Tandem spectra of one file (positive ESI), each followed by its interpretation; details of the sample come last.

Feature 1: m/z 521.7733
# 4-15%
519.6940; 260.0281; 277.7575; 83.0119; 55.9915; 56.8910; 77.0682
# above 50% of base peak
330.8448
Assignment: Reads as inorganic or metal-containing ion. Elutes at 4015 s.

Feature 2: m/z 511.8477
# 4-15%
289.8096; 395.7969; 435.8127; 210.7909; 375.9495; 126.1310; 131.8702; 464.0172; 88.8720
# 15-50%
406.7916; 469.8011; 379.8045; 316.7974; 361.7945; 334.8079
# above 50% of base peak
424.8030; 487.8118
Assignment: Reads as inorganic or metal-containing ion. Elutes at 4042 s.

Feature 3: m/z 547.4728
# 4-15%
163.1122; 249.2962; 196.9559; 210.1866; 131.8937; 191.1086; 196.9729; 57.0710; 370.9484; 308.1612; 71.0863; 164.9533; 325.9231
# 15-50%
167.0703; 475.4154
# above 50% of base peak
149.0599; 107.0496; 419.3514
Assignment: Best ion formula, uncertain: C35H63O4+. The call may need more than this one scan. Elutes at 4051 s.

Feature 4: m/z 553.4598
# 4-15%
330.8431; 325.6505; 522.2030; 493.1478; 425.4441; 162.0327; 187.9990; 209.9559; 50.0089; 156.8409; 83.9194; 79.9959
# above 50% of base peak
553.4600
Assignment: Composition C35H62NaO3+; not identified further. Another ion of the same compound would help confirm this. Elutes at 4052 s.

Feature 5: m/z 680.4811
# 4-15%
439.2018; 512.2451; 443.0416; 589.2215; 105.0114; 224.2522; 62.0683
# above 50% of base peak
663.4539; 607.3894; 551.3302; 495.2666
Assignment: Composition C42H67NO4P+; not identified further. Another ion of the same compound would help confirm this. Elutes at 4055 s.

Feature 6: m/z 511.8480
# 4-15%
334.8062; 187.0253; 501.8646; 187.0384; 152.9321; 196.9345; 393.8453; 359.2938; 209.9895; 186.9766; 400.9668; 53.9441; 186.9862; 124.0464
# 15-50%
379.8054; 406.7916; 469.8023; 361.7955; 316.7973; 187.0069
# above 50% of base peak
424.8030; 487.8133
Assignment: Reads as inorganic or metal-containing ion. Elutes at 4073 s.

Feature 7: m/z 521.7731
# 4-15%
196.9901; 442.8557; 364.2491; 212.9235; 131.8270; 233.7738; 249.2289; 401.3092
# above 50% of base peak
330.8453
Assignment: Reads as inorganic or metal-containing ion. Elutes at 4097 s.

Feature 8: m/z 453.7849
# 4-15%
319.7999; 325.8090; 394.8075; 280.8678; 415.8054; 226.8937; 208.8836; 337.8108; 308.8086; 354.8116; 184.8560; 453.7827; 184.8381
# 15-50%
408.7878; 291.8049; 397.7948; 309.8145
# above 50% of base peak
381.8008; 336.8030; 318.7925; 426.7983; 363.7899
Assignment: Reads as inorganic or metal-containing ion. Elutes at 4108 s.

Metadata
Species: Halapricum desulfurican
Mass spectrometer: Q Exactive
Sample: material: archaeal cells, intact polar lipids; strain: HSR12-1
Title: Lipidome of archaea From Hypersaline Lakes1
